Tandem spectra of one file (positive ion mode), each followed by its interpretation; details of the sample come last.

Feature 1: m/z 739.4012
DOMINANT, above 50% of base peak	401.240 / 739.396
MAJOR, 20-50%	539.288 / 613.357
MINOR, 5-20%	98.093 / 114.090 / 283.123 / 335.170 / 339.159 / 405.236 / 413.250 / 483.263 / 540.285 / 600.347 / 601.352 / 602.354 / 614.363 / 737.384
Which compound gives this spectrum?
Unassigned. Observed at 8.1 min.

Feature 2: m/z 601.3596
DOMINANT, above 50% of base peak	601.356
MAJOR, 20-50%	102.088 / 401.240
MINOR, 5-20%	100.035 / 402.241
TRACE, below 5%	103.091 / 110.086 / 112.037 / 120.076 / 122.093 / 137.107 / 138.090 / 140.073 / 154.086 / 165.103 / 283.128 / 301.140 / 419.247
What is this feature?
Ion C27H49N6O9+, likely [M+H]+ of C27H48N6O9; structure open. Observed at 8.4 min.

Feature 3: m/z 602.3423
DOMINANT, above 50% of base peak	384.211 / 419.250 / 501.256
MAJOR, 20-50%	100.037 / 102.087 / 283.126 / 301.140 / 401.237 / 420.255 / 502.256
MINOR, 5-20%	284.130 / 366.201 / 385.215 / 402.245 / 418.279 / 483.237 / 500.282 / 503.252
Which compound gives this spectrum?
Ion formula probably C27H48N5O10+. (p = 0.58). Observed at 7.8 min.
Annotated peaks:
  301.140 C13H21N2O6+
  483.237 C23H35N2O9+
  501.256 C22H37N4O9+
  503.252 C25H35N4O7+ (loss of C2H13NO3)

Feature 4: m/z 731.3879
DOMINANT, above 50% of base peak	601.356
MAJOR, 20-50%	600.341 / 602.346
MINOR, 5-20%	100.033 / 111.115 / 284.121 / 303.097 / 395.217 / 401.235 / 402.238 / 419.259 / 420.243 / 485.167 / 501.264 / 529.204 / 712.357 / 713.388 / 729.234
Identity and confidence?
Neutral losses: C5H7NO3 to 602.346. Observed at 8.2 min.

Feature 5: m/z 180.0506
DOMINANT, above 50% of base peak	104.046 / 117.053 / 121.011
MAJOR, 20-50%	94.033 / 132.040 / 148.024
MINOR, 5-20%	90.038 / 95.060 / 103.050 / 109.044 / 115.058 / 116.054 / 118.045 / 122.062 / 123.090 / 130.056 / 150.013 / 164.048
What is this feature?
Neutral losses: CH4O to 148.024. Fragments with one fitting formula: 117.053 C5H9O3+. Observed at 7.7 min.

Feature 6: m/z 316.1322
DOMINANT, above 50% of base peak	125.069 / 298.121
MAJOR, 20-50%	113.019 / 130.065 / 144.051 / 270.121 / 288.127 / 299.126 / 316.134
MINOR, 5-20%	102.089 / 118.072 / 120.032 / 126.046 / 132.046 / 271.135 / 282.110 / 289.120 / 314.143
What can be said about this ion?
Ion formula C16H18N3O4+; adduct and structure open. This scan alone may not settle the call. Observed at 8.0 min.

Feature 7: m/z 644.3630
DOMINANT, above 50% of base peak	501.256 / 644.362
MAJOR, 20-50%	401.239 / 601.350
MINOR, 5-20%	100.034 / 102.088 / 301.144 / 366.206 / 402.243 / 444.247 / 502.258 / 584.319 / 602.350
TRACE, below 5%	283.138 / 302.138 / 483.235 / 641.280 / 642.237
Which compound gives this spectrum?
Tentative formulas, best first: C36H54NO7S+, score 0.13. Observed at 7.9 min.

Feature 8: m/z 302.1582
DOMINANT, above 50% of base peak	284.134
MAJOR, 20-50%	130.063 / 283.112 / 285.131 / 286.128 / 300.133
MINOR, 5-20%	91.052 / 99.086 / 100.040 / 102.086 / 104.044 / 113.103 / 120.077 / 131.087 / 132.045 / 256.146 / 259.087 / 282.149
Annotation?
Neutral losses: NH3 to 285.131. Observed at 8.1 min.

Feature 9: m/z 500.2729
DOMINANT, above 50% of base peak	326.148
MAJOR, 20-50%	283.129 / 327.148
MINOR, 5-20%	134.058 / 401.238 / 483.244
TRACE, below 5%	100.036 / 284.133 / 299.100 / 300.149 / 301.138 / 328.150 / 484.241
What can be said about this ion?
Neutral losses: NH3 to 483.244. Tentative formulas, best first: C25H39N3NaO6+, score 0.12. Observed at 8.0 min.

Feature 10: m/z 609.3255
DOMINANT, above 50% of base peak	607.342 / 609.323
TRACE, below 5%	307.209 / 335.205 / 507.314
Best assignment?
Ion formula C26H46N6NaO9+; adduct and structure open. This ion alone may not settle the call. Observed at 7.7 min.

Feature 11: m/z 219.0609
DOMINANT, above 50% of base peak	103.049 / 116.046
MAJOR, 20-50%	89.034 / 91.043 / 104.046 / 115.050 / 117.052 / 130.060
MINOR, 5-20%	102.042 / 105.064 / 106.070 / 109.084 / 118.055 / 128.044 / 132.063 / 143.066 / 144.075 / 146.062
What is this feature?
Fragments with one fitting formula: 144.075 C5H10N3O2+, 105.064 C3H9N2O2+, 103.049 C3H7N2O2+. Observed at 8.3 min.

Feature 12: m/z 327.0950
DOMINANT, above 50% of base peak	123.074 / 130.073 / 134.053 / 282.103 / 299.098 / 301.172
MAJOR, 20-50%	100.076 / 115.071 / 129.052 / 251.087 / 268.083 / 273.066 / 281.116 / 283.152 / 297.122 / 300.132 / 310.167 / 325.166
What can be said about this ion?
Neutral losses: CO to 299.098. Observed at 8.1 min.

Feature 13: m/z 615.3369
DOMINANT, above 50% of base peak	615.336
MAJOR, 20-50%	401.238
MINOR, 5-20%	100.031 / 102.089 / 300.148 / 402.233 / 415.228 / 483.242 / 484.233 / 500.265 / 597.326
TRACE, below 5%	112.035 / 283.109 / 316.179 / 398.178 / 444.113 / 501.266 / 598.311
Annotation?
Neutral losses: NH3 to 598.311, H2O to 597.326. Tentative formulas, best first: C39H43N4O3+, score 0.37; C32H47N4O8+, score 0.14. Observed at 8.1 min.

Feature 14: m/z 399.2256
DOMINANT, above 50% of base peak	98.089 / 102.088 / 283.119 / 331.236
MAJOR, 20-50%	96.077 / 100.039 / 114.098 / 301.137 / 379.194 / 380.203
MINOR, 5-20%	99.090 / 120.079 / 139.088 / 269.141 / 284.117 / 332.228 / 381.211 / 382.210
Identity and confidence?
Neutral losses: H2O to 381.211. Observed at 8.3 min.

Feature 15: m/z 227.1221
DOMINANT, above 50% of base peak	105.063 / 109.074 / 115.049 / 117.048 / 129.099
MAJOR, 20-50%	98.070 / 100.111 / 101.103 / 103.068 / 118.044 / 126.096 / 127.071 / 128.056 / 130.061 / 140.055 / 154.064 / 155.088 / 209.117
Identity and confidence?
Fragments with one fitting formula: 100.111 C6H14N+. Observed at 8.4 min.

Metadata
Listed for the study as a whole: Salinispora, Pseudomonas stutzeri, Pseudomonas plecoglossicida, Bacillus velezensis
Mass spectrometer: micrOTOF-Q II
Preparation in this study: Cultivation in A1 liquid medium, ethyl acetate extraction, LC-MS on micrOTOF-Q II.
Run details: material: culture extract; extract: ethyl acetate; medium: A1 liquid medium
Data set: Dataset Creation from GNPS Molcular Networking - LOTE03
Accession: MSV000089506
